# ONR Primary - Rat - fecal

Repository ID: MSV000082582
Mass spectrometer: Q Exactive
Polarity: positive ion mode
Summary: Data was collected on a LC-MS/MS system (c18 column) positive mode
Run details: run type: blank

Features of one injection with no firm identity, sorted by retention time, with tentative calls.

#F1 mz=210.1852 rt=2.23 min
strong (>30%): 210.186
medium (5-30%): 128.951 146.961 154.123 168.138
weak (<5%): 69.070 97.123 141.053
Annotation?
Neutral losses: C3H6 to 168.138, C4H8 to 154.123. No formula scored well. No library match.

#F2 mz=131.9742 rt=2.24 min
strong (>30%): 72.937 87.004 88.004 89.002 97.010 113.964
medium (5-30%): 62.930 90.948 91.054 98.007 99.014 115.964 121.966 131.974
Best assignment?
Likely iron adduct ion: FeC2H6NO2+. (p = 0.97)

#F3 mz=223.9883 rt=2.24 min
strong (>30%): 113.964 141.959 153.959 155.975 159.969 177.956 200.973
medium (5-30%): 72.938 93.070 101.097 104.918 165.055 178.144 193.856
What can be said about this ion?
Likely inorganic or metal-containing ion. (p = 0.80)

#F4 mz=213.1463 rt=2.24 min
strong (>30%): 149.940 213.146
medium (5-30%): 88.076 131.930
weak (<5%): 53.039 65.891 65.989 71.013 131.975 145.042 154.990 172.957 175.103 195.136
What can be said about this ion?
Likely inorganic or metal-containing ion. (p = 0.80)

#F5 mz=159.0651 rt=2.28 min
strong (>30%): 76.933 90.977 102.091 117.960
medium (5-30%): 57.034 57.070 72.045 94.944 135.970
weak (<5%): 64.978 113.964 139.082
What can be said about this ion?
Likely inorganic or metal-containing ion. (p = 0.80)

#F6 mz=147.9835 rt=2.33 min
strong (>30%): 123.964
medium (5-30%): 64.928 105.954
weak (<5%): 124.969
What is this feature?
Likely inorganic or metal-containing ion. (p = 0.80)

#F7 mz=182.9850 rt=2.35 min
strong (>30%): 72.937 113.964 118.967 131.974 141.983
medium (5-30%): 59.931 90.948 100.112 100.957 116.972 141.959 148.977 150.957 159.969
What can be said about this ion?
Likely inorganic or metal-containing ion. (p = 0.80)

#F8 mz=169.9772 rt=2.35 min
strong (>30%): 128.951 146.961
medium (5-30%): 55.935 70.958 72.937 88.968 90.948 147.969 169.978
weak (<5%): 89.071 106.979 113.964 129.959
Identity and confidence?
Likely inorganic or metal-containing ion. (p = 0.80)

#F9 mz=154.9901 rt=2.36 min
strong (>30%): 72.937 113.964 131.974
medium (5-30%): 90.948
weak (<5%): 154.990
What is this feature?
Likely inorganic or metal-containing ion. (p = 0.80)

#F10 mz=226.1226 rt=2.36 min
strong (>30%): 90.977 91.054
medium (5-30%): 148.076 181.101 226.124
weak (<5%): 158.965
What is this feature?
The ion is C15H16NO+.

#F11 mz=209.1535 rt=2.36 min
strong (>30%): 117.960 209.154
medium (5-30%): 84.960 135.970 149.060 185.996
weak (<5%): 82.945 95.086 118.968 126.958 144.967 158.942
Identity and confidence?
Ion formula probably C13H21O2+. The call may need more than this one scan.

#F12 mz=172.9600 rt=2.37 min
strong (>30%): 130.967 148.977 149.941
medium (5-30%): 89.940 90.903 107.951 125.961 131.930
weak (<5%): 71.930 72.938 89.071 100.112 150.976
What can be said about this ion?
Likely inorganic or metal-containing ion. (p = 0.80)

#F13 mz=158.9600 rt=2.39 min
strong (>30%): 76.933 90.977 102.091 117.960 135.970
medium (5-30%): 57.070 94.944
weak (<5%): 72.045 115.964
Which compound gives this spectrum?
Likely inorganic or metal-containing ion. (p = 0.80)

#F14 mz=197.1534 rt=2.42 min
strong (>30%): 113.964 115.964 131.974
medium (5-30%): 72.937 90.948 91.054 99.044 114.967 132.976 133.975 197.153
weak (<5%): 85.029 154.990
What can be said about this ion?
Likely inorganic or metal-containing ion. (p = 0.80)

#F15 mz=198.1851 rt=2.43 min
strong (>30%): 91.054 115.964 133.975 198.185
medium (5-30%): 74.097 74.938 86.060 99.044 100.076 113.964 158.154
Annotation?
Ion formula probably C12H24NO+.

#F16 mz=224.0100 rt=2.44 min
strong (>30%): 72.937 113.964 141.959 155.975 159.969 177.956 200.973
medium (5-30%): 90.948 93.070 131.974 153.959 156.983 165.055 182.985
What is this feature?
Likely inorganic or metal-containing ion. (p = 0.80)

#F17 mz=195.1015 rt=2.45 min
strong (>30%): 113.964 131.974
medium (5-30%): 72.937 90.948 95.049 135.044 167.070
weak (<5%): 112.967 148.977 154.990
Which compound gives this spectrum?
Ion C11H15O3+, likely [M+H]+ of C11H14O3; structure open. Much of the strong signal is not assigned to this ion.

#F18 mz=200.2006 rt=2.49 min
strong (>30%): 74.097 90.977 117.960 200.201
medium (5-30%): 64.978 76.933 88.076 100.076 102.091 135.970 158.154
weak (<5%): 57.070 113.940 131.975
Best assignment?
Ion C12H26NO+, likely [M+H]+ of C12H25NO; structure open. Much of the strong signal is not assigned to this ion.

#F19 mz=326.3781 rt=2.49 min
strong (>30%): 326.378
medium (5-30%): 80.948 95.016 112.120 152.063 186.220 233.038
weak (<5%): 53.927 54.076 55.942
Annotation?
Ion formula probably C22H48N+.

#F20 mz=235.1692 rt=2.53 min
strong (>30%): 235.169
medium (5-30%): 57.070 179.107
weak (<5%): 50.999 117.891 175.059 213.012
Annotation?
[M+H]+ of C15H22O2; best candidate, uncertain: 3,5-Ditert-butyl-4-hydroxybenzaldehyde, CC(C)(C)c1cc(C=O)cc(C(C)(C)C)c1O. (p = 0.52).
Peak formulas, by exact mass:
- 235.169 = C15H23O2+ (precursor)
- 179.107 = C11H15O2+
- 57.070 = C4H9+
Candidates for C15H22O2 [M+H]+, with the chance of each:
- 3,5-Ditert-butyl-4-hydroxybenzaldehyde, CC(C)(C)c1cc(C=O)cc(C(C)(C)C)c1O (52%)
- 3,5-Di-tert-butylsalicylaldehyde, CC(C)(C)c1cc(C=O)c(O)c(C(C)(C)C)c1 (7%)
- 1-(4-butoxyphenyl)pentan-1-one, CCCCOc1ccc(C(=O)CCCC)cc1 (5%)
- not listed (36%)

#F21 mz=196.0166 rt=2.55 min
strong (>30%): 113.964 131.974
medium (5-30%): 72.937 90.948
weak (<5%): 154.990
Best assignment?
Likely inorganic or metal-containing ion. (p = 0.80)

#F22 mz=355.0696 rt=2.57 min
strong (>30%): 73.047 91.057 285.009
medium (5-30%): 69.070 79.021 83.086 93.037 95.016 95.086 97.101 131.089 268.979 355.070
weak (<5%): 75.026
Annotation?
No formula scored well. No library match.

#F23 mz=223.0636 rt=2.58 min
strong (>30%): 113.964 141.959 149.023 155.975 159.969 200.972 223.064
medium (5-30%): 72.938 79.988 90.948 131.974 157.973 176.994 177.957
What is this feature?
Likely inorganic or metal-containing ion. (p = 0.80)

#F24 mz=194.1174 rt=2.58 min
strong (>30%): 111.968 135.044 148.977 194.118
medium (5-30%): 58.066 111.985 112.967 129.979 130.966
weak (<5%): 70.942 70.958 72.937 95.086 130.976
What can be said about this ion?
Ion C11H16NO2+, likely [M]+ of C11H16NO2; structure open.

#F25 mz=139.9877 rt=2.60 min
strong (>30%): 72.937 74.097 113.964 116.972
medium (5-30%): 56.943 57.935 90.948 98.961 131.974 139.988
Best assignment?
Likely inorganic or metal-containing ion. (p = 0.80)

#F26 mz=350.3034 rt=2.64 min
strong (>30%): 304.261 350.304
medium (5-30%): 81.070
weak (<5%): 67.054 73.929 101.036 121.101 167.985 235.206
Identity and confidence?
Ion formula probably C20H41NNaO2+. (p = 0.66).
Peak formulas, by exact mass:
- 350.304 = C20H41NNaO2+ (precursor)
- 304.261 = C18H35NNaO+
- 121.101 = C9H13+
- 81.070 = C6H9+
- 67.054 = C5H7+
Candidates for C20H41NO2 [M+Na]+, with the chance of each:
- NAE 18:0, CCCCCCCCCCCCCCCCCC(=O)NCCO (34%)
- not listed (66%)

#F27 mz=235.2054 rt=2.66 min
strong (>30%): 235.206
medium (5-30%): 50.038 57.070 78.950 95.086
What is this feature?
Ion formula probably C16H27O+. (p = 0.88).
Peak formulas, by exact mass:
- 235.206 = C16H27O+ (precursor)
- 95.086 = C7H11+
- 57.070 = C4H9+
Candidates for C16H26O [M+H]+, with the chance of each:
- CC1(C)CC23OC2CCC(C)(C)C32CCC1C2 (27%)
- CCC1(C)C2CC3C(C)CC4(O)CC1CC34C2 (4%)
- not listed (69%)

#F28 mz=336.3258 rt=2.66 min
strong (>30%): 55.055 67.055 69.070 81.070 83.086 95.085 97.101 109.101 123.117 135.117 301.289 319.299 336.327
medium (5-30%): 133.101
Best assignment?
Tentatively the lipid FA 22:2 amide (C22H41NO, [M+H]+). (p = 0.60).
Peak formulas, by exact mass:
- 336.327 = C22H42NO+ (precursor)
- 319.299 = C22H39O+
- 301.289 = C22H37+
- 135.117 = C10H15+
- 133.101 = C10H13+
- 123.117 = C9H15+
- 109.101 = C8H13+
- 97.101 = C7H13+
- 95.085 = C7H11+
- 83.086 = C6H11+
- 81.070 = C6H9+
- 69.070 = C5H9+
- 67.055 = C5H7+
- 55.055 = C4H7+

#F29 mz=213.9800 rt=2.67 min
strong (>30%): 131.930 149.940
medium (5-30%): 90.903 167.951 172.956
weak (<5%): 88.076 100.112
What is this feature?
Likely inorganic or metal-containing ion. (p = 0.80)
